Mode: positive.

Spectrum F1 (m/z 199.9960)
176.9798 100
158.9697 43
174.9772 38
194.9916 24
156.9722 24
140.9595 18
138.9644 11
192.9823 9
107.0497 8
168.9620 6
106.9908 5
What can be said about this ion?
Likely inorganic or metal-containing ion. Elutes at 244 s.

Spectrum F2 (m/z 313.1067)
267.1008 100 C17H15O3+ (CH2O2 lost)
249.0914 44 C17H13O2+ (CH2O2 + H2O lost)
221.0961 41 C16H13O+ (C2H4O4 lost)
295.0962 33 C18H15O4+ (H2O lost)
225.0906 32 C15H13O2+ (C3H4O3 lost)
277.0843 30
268.1039 18
173.0587 14 C11H9O2+ (C7H8O3 lost)
210.0682 13 C14H10O2+•
239.1048 9
207.0822 9
145.0625 8
253.0858 8 C16H13O3+ (C2H4O2 lost)
157.0733 7
107.0495 7 C7H7O+
250.0935 7
226.0947 7
231.0782 6
What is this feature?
C18H17O5+; most likely C18H16O5 as [M+H]+. No structure assigned. Elutes at 245 s.

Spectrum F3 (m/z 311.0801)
156.0768 100 C6H10N3O2+ (piece *Nc1cc(OC)nc(OC)n1)
156.0113 46 C6H6NO2S+ (piece *S(=O)(=O)c1ccc(N)cc1)
108.0445 27 C6H6NO+
311.0804 22 C12H15N4O4S+ precursor
92.0505 21
245.1033 12 C12H13N4O2+ (H2O2S lost)
218.0231 12 C6H8N3O4S+ (piece *S(=O)(=O)Nc1cc(OC)nc(OC)n1)
154.0606 11 C6H8N3O2+ (piece *Nc1cc(OC)nc(OC)n1)
155.0681 8
157.0783 7
173.0595 5
125.0608 4
141.0535 4
127.0500 3
110.0597 3
Which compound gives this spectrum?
Likely Sulfadimethoxine, COc1cc(NS(=O)(=O)c2ccc(N)cc2)nc(OC)n1 (C12H14N4O4S, [M+H]+). Likely class: Benzene and substituted derivatives. Elutes at 259 s.
Structure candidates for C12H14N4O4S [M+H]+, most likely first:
  Sulfadimethoxine, COc1cc(NS(=O)(=O)c2ccc(N)cc2)nc(OC)n1, p=79%
  sulphamoprine, COc1cc(OC)nc(NS(=O)(=O)c2ccc(N)cc2)n1, p=9%
  Sulfadoxine, COc1ncnc(NS(=O)(=O)c2ccc(N)cc2)c1OC, p=5%
  not listed, p=7%

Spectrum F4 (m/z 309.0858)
263.0806 100 C16H11N2O2+ (CH2O2 lost)
206.0821 18
264.0831 16
281.0900 12
207.0894 8
235.0843 7
309.0853 5 C17H13N2O4+ precursor
205.0754 5 C14H9N2+ (C3H4O4 lost)
234.0784 4
217.0751 4
180.0787 3
Best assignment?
Likely Flazin, O=C(O)c1cc2c([nH]c3ccccc32)c(-c2ccc(CO)o2)n1 (C17H12N2O4, [M+H]+). Likely class: Harmala alkaloids. Elutes at 268 s.
Structure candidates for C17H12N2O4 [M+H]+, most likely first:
  Flazin, O=C(O)c1cc2c([nH]c3ccccc32)c(-c2ccc(CO)o2)n1, p=81%
  not listed, p=19%

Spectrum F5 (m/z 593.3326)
344.1714 100 C19H24N2O4+•
343.1645 97 C19H23N2O4+
593.3326 38 C33H45N4O6+ precursor
468.2485 23 C26H34N3O5+ (C7H11NO lost)
345.1748 21
469.2555 20 C26H35N3O5+•
591.3179 10
470.2597 6
466.2328 4 C26H32N3O5+ (C7H13NO lost)
467.2401 4
Which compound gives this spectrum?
C33H45N4O6+; most likely C33H44N4O6 as [M+H]+. No structure assigned. Likely class: Tetrapyrroles and derivatives. Elutes at 269 s.
Structure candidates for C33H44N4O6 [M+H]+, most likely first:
  CCC1=C(C)C(=O)NC1CC1=NC(=Cc2[nH]c(CC3NC(=O)C(CC)C3C)c(C)c2CCC(=O)O)C(CCC(=O)O)=C1C (in silico), p=12%
  CCC=C(C)C(Cc1[nH]c(C=C2N=C(CC3NC(=O)C(C)=C3CC)C(C)=C2CCC(=O)O)c(CCC(=O)O)c1C)NC=O, p=4%
  not listed, p=84%

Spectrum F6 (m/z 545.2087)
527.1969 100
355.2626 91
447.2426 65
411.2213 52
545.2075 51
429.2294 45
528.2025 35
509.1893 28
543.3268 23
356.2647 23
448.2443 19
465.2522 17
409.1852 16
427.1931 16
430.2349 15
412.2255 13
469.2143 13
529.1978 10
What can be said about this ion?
Neutral losses: 2 H2O to 509.1893, SO3 to 465.2522. Candidate ion formulas, none certain: C23H37N4O7S2+ (score 0.12, explains 82%). Elutes at 297 s.

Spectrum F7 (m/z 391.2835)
355.2628 100 C24H35O2+ (2 H2O lost)
147.1165 29 C11H15+
159.1163 23 C12H15+
161.1320 22 C12H17+
119.0863 21 C9H11+
145.1015 21 C11H13+
356.2644 21
337.2538 20
309.2607 19
135.1167 18 C10H15+
213.1656 16
105.0701 14 C8H9+
133.1002 13 C10H13+
371.2546 13
121.1016 13 C9H13+
215.1780 12
319.2465 12
199.1484 12 C15H19+ (C9H20O4 lost)
What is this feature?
C24H39O4+; most likely C24H38O4 as [M+H]+. No structure assigned. Elutes at 299 s.
Structure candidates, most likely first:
  CC(CCC(=O)O)C1CCC2C3CC(=O)C4CC(O)CCC4(C)C3CCC12C as [M+H]+, p=16%
  3beta,7beta-Dihydroxychol-5-en-24-oic Acid, CC(CCC(=O)O)C1CCC2C3C(O)C=C4CC(O)CCC4(C)C3CCC12C as [M+H]+, p=6%
  Muricholic acid, CC(CCC(=O)O)C1CCC2C3C(O)C(O)C4CC(O)CCC4(C)C3CCC12C as [M+H-H2O]+, p=4%
  12alpha-hydroxy-3-oxo-5beta-cholan-24-oate, CC(CCC(=O)O)C1CCC2C3CCC4CC(=O)CCC4(C)C3CC(O)C12C as [M+H]+, p=4%
  not listed, p=70%

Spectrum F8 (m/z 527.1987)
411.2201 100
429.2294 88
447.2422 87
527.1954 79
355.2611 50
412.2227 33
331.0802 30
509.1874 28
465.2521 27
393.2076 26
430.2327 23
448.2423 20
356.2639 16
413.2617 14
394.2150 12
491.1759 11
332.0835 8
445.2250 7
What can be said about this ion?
Neutral losses: H2O to 509.1874, SO3 to 447.2422. Elutes at 300 s.

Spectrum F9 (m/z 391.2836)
355.2613 100
147.1162 57 C11H15+
161.1313 38 C12H17+
356.2669 28
247.1681 27 C16H23O2+ (C8H16O2 lost)
107.0860 27 C8H11+
159.1154 24
207.1359 23
261.1822 22
119.0854 21 C9H11+
145.0995 20
105.0709 20
373.2745 20 C24H37O3+ (H2O lost)
133.1007 20 C10H13+
193.1216 19 C12H17O2+ (C12H22O2 lost)
213.1642 18 C16H21+ (C8H18O4 lost)
337.2517 17 C24H33O+ (3 H2O lost)
259.1668 17
What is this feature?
Composition C24H39O4+; not identified further. Likely class: Steroids and steroid derivatives. Elutes at 301 s.

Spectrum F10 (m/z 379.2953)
361.2858 100 C22H37N2O2+ (H2O lost)
344.2582 88 C22H34NO2+ (H2O + NH3 lost)
245.1897 47 C17H25O+ (C5H14N2O2 lost)
175.0751 39 C11H11O2+
147.0795 38 C10H11O+
163.0753 36 C10H11O2+
273.1857 31
151.0759 30 C9H11O2+
175.1122 23 C12H15O+
362.2861 22
345.2619 22
161.0968 21 C11H13O+
379.2946 19 C22H39N2O3+ precursor
227.1792 19
81.0711 18
255.1733 17
143.0856 15 C11H11+
189.0906 15 C12H13O2+ (C10H26N2O lost)
Which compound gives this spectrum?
Tentative composition C22H39N2O3+. Elutes at 310 s.

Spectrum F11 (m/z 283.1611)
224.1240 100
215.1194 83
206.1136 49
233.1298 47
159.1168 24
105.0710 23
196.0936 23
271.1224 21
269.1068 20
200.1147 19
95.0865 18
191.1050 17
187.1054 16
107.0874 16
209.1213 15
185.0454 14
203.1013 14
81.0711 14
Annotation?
No annotation. Elutes at 310 s.

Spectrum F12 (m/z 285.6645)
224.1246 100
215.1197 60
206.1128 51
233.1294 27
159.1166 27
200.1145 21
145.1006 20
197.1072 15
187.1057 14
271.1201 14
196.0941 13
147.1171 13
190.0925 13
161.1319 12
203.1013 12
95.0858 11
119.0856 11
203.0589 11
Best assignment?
No annotation. Elutes at 310 s.

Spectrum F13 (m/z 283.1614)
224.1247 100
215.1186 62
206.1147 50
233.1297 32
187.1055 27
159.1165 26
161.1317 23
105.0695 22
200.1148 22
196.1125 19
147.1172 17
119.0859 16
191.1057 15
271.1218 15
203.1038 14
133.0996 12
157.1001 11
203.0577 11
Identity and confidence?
No confident match or formula. Elutes at 311 s.

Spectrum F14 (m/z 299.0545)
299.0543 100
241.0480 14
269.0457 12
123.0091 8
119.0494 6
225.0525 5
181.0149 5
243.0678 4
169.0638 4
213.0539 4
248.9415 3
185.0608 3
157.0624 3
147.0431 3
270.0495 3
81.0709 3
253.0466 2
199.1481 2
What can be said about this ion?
Composition C16H11O6+; not identified further. A better scan would help confirm this. Elutes at 324 s.

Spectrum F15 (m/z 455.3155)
413.2649 100
414.2707 29
175.1471 29 C13H19+
161.1322 26 C12H17+
187.1474 26 C14H19+
159.1165 25 C12H15+
173.1320 24 C13H17+
147.1160 22 C11H15+
189.1627 21 C14H21+
133.1024 20
121.1009 20 C9H13+
107.0862 20 C8H11+
119.0863 20 C9H11+
201.1641 19 C15H21+
95.0846 17 C7H11+
145.1011 17 C11H13+
109.1014 16 C8H13+
185.1324 16 C14H17+
Which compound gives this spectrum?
Tentative composition C29H43O4+. Elutes at 359 s.

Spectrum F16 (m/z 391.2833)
309.2569 100 C23H33+ (CH6O4 lost)
147.1154 90
145.1007 88 C11H13+
355.2628 66 C24H35O2+ (2 H2O lost)
325.2502 56
199.1481 51 C15H19+ (C9H20O4 lost)
159.1166 38 C12H15+
213.1632 38 C16H21+ (C8H18O4 lost)
161.1324 35 C12H17+
215.1777 34
105.0702 27 C8H9+
133.1002 26 C10H13+
201.1620 25
121.1016 23 C9H13+
149.1318 22 C11H17+
109.1016 22 C8H13+
326.2542 21
337.2506 20
What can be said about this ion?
[M+H]+ of C24H38O4; best candidate, uncertain: 12-Ketolithocholic acid, CC(CCC(=O)O)C1CCC2C3CCC4CC(O)CCC4(C)C3CC(=O)C12C. Likely class: Steroids and steroid derivatives. Elutes at 363 s.
Structure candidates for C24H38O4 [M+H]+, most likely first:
  12-Ketolithocholic acid, CC(CCC(=O)O)C1CCC2C3CCC4CC(O)CCC4(C)C3CC(=O)C12C, p=54%
  CC(CC(O)C(=O)O)C1CCC2C3CCC4CCCCC4(C)C3CC(=O)C12C, p=5%
  7beta-Hydroxy-12-oxo-5beta-cholan-24-oic Acid, CC(CCC(=O)O)C1CCC2C3C(O)CC4CCCCC4(C)C3CC(=O)C12C, p=4%
  not listed, p=37%

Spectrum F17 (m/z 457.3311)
149.0960 100 C10H13O+
161.1328 61 C12H17+
189.1625 51
233.1528 44 C15H21O2+
187.1476 42 C14H19+
147.1169 39 C11H15+
411.3261 39 C28H43O2+ (CH2O2 lost)
175.1485 38 C13H19+
185.1307 37
199.1487 36 C15H19+
173.1325 34 C13H17+
439.3223 33
135.1168 32 C10H15+
121.1008 32 C9H13+
159.1178 30
119.0852 29 C9H11+
231.1378 27 C15H19O2+
133.1012 27 C10H13+
Best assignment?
C29H45O4+; most likely C29H44O4 as [M+H]+. No structure assigned. Elutes at 396 s.
Structure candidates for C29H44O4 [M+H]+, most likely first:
  30-Norhederagenin, C=C1CCC2(C(=O)O)CCC3(C)C(=CCC4C5(C)CCC(O)C(C)(CO)C5CCC43C)C2C1, p=14%
  CC1=C2C3=CCC4C5(C)CC(O)C(O)C(C)C5CCC4(C)C3(C)CCC2(C(=O)O)CCC1C, p=3%
  not listed, p=83%

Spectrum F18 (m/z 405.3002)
309.2559 100
145.1004 61 C11H13+
355.2636 54 C24H35O2+ (CH6O2 lost)
369.2778 37 C25H37O2+ (2 H2O lost)
147.1163 35 C11H15+
215.1787 34 C16H23+ (C9H18O4 lost)
149.1322 33 C11H17+
213.1623 31
310.2596 26
199.1470 24 C15H19+
337.2542 23
201.1633 16 C15H21+
159.1161 15 C12H15+
245.1540 15 C16H21O2+ (C9H20O2 lost)
161.1317 13 C12H17+
107.0873 13
109.1019 12 C8H13+
119.0860 12 C9H11+
What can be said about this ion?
[M+H]+ of C25H40O4; best candidate, uncertain: methyl (3alpha)-3-hydroxy-12-oxocholan-24-oate, COC(=O)CCC(C)C1CCC2C3CCC4CC(O)CCC4(C)C3CC(=O)C12C. Likely class: Steroids and steroid derivatives. Elutes at 414 s.
Structure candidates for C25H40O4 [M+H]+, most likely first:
  methyl (3alpha)-3-hydroxy-12-oxocholan-24-oate, COC(=O)CCC(C)C1CCC2C3CCC4CC(O)CCC4(C)C3CC(=O)C12C, p=52%
  COC1CCC2(C)C(CCC3C2CC(=O)C2(C)C(C(C)CCC(=O)O)CCC32)C1, p=9%
  COC(=O)CCC(C)C1CCC2C3CCC4CCCCC4(C)C3C(O)C(=O)C12C, p=8%
  COC(=O)CCC(C)C1CCC2C3C(=O)CC4CC(O)CCC4(C)C3CCC12C, p=4%
  not listed, p=27%

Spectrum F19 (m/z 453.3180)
453.3184 100 C24H46NaO6+ precursor
115.0374 11 C3H8NaO3+
361.2706 3 C21H38NaO3+ (C3H8O3 lost)
215.1795 2 C16H23+
355.2184 2
368.8801 2
175.1451 2
439.3589 2
198.1305 2
173.1293 1
Annotation?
C24H46NaO6+; most likely C24H46O6 as [M+Na]+. No structure assigned. A better scan would help confirm this. Elutes at 427 s.

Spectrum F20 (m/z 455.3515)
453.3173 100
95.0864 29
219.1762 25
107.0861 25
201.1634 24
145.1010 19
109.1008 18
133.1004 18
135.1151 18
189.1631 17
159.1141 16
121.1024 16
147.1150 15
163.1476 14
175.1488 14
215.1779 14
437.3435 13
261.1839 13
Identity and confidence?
Composition C30H47O3+; not identified further. A better scan would help confirm this. Elutes at 432 s.

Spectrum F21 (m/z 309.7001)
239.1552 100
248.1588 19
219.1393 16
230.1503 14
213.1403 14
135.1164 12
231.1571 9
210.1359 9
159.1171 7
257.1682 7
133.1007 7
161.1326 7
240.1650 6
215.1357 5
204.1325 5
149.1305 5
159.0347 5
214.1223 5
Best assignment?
Not annotated. Elutes at 445 s.

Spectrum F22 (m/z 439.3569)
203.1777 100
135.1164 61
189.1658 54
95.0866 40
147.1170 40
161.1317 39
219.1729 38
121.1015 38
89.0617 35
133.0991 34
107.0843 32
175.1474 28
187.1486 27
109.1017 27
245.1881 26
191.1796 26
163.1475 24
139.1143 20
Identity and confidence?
Composition C30H47O2+; not identified further. Elutes at 472 s.

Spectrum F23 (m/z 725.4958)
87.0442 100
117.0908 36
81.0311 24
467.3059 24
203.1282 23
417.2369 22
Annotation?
Low-mass fragments fit 117.0908 C6H13O2+, 87.0442 C4H7O2+. Elutes at 589 s.

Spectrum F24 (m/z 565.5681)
310.3098 100 C20H40NO+
282.2796 94 C18H36NO+
299.3044 31 C18H39N2O+
327.3358 23 C20H43N2O+
283.2809 21
281.2948 18 C18H37N2+
311.3134 15
309.3264 11 C20H41N2+
158.9636 11
328.3401 9
563.3740 9
300.3076 8
226.9511 8
562.3259 5
310.2676 4
Identity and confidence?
[M+H]+ of C36H72N2O2; probably N-[2-(hexadecanoylamino)ethyl]octadecanamide, CCCCCCCCCCCCCCCCCC(=O)NCCNC(=O)CCCCCCCCCCCCCCC or a near isomer. Likely class: Fatty Acyls. Elutes at 619 s.
Structure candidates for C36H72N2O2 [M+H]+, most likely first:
  N-[2-(hexadecanoylamino)ethyl]octadecanamide, CCCCCCCCCCCCCCCCCC(=O)NCCNC(=O)CCCCCCCCCCCCCCC, p=73%
  not listed, p=27%

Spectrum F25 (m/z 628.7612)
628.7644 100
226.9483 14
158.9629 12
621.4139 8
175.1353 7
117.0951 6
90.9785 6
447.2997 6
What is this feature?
Likely inorganic or metal-containing ion. A better scan would help confirm this. Elutes at 654 s.

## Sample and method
Species: Mus musculus
Mass spectrometer: maXis
Study design: Mouse samples analysed by C18 reversed-phase LC-MS/MS in 96-well plate format as part of a SEED project.
Preparation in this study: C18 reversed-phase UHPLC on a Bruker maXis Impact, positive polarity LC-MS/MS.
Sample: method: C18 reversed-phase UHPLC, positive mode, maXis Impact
Study: SEED - select analysis files
